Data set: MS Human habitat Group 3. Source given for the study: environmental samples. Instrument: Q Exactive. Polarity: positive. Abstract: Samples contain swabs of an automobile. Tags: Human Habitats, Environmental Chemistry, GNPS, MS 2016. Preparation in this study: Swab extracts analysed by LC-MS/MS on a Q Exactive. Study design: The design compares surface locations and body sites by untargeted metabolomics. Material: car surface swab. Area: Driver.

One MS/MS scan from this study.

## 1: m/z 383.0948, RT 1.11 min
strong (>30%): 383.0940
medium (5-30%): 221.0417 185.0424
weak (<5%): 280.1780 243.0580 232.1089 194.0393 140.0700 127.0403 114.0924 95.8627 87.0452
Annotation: Precursor loses C6H10O5 to 221.0417. Main product ions: 221.0417 C9H10NaO5+, 185.0424 C6H10NaO5+. Likely formula C15H20O10 ([M+Na]+, ion C15H20NaO10+).
Candidates for C15H20O10 [M+Na]+, with the chance of each: COc1cc(C(=O)O)cc(CO)c1OC1OC(CO)C(O)C(O)C1O (0.09) | Glucosyringic acid, COc1cc(C(=O)O)cc(OC)c1OC1OC(CO)C(O)C(O)C1O (0.07) | COc1cc(C(=O)O)c(OC)cc1OC1OC(CO)C(O)C(O)C1O (in silico) (0.05) | COc1cc(C(=O)OC2OC(CO)C(O)C(O)C2O)cc(O)c1OC (0.04) | COc1c(OC2OC(CO)C(O)C(O)C2O)ccc(C(=O)O)c1OC (in silico) (0.03) | none of these (0.72)
